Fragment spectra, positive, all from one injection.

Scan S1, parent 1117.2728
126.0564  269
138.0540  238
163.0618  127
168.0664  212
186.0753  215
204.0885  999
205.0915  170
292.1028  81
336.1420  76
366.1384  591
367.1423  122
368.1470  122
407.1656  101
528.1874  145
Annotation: Small ions: 126.0564 C6H8NO2+. Observed at 14 s.

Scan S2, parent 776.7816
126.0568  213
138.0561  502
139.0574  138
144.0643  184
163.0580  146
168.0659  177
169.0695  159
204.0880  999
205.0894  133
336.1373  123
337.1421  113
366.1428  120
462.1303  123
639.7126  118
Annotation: Small ions: 126.0568 C6H8NO2+. Observed at 14 s.

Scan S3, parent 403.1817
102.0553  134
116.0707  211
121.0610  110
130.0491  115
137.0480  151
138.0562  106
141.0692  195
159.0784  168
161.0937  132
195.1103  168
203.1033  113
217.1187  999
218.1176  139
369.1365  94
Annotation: Small ions: 116.0707 C5H10NO2+, 102.0553 C4H8NO2+. Observed at 36 s.

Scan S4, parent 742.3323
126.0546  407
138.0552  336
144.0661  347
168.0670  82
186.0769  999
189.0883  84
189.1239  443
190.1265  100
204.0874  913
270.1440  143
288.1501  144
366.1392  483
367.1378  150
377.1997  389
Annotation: Small ions: 144.0661 C6H10NO3+. Observed at 37 s.

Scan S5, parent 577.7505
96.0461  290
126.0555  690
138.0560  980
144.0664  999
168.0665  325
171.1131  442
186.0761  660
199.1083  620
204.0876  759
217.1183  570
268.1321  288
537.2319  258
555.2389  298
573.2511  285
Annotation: Small ions: 144.0664 C6H10NO3+, 96.0461 C5H6NO+. Observed at 52 s.

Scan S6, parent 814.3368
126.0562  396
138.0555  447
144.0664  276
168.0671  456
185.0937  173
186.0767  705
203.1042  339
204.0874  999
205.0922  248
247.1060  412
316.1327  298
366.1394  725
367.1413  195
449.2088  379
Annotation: Small ions: 144.0664 C6H10NO3+. Observed at 100 s.

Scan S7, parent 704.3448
116.0729  175
126.0557  311 [C6H8NO2+]
138.0561  171 [C7H8NO2+]
172.0726  177 [C6H10N3O3+]
186.0763  173 [C8H12NO4+]
204.0869  326
229.1564  264 [C11H21N2O3+]
255.1097  999
273.1205  685
368.1926  320
369.1859  156
375.1484  220
386.2031  284
501.2655  181
Annotation: C29H50N7O13+; most likely C29H49N7O13 as [M+H]+. No structure assigned. Observed at 106 s.

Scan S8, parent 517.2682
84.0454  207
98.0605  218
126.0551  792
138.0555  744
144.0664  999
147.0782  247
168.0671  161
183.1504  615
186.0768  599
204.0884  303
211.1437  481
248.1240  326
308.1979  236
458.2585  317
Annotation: Small ions: 144.0664 C6H10NO3+, 84.0454 C4H6NO+. Often a marker: 84.0454 (glutamate or glutamine fragment); isomers are possible. Observed at 108 s.

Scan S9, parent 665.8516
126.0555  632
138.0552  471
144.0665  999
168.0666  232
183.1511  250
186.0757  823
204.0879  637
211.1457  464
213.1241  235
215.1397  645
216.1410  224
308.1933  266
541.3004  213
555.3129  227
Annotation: Small ions: 144.0665 C6H10NO3+. Observed at 113 s.

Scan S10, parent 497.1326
116.0181  89 [C4H6NOS+]
120.0448  91 [C7H6NO+]
130.0500  999 [C5H8NO3+]
142.0325  121 [C6H8NOS+]
148.0396  715 [C8H6NO2+]
149.0436  83
162.0233  110 [C5H8NO3S+]
170.0281  115 [C7H8NO2S+]
172.0611  438 [C7H10NO4+]
179.0499  187
189.0333  163
229.0651  137
247.0751  337
275.0692  397
Annotation: C20H25N4O9S+; most likely C20H24N4O9S as [M+H]+. No structure assigned. Likely class: Carboxylic acids and derivatives. Observed at 114 s.
Possible structures for C20H24N4O9S [M+H]+ (probability): 0.10 CC(=O)NC(CCC(=O)NC(CSC(=O)c1ccccc1NC=O)C(=O)NCC(=O)O)C(=O)O (in silico); 0.90 something else

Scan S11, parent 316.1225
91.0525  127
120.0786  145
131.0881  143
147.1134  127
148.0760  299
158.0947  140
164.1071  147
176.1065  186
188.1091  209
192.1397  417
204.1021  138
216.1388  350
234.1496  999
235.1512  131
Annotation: Unknown. Observed at 114 s.

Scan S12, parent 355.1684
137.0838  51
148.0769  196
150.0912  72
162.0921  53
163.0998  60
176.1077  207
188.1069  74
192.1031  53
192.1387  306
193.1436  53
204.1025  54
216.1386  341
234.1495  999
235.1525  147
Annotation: Candidate ion formulas, none certain: C17H27N2O4S+, score 0.14. Observed at 115 s.

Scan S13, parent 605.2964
148.0762  356 [C9H10NO+]
166.0868  999 [C9H12NO2+]
167.0884  65
180.1020  184 [C10H14NO2+]
271.1416  78 [C11H19N4O4+]
273.1593  117 [C16H21N2O2+]
289.1552  107 [C16H21N2O3+]
291.1697  196
297.1256  58 [C17H17N2O3+]
299.1372  120 [C12H19N4O5+]
301.1558  64 [C17H21N2O3+]
346.1540  48
357.1456  90 [C19H21N2O5+]
359.1575  64 [C14H23N4O7+]
Annotation: C33H41N4O7+; most likely C33H40N4O7 as [M+H]+. No structure assigned. Observed at 146 s.

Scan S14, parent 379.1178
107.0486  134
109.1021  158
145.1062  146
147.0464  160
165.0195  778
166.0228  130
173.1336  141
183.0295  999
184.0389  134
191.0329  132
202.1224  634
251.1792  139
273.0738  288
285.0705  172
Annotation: The ion is C22H19O6+. A better scan would help confirm this. Observed at 169 s.

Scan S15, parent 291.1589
105.0717  124
123.1087  118
131.0478  129
131.0827  133
133.0308  189
151.0397  999 [C8H7O3+ loss of C9H16O]
152.0440  124
175.0363  178
189.0542  268 [C11H9O3+ loss of C6H14O]
190.0614  126
192.0923  135
203.0710  116 [C12H11O3+ loss of C5H12O]
207.1139  129
242.2497  131
Annotation: Ion formula probably C17H23O4+. Observed at 170 s.

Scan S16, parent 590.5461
96.0817  75 [C6H10N+]
135.1185  83 [C10H15+]
243.0066  71
247.2434  73 [C18H31+]
252.2728  97
262.2147  69
264.2689  999 [C18H34N+]
265.2759  189
282.2811  219 [C18H36NO+]
283.2772  73
310.3122  73 [C20H40NO+]
327.3279  73 [C21H43O2+]
531.3846  81
587.5411  93
Annotation: Tentatively the lipid Cer 38:3;O2 (C38H71NO3, [M+H]+). Observed at 436 s.

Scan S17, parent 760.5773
101.0705  77
131.0866  62 [C10H11+]
145.1258  60
177.1255  81
184.0744  999 [C5H15NO4P+]
185.0770  149
233.1561  71 [C15H21O2+]
233.1773  125 [C12H25O4+]
268.1619  77
299.0583  75
648.5372  62 [C36H75NO6P+ loss of C6H8O2]
727.9109  75
757.5302  73
758.5082  71
Annotation: Probably PC 34:1, C42H82NO8P, as [M+H]+. A better scan would help confirm this. Observed at 455 s.

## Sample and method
Organism: Mus musculus
Instrument: impact
Genotype: ApoE knockout
Material: feces
Project: ApoE-Knockout Mice Hypoxia Antibiotics
Tags: Fecal, Mouse, Hypoxia
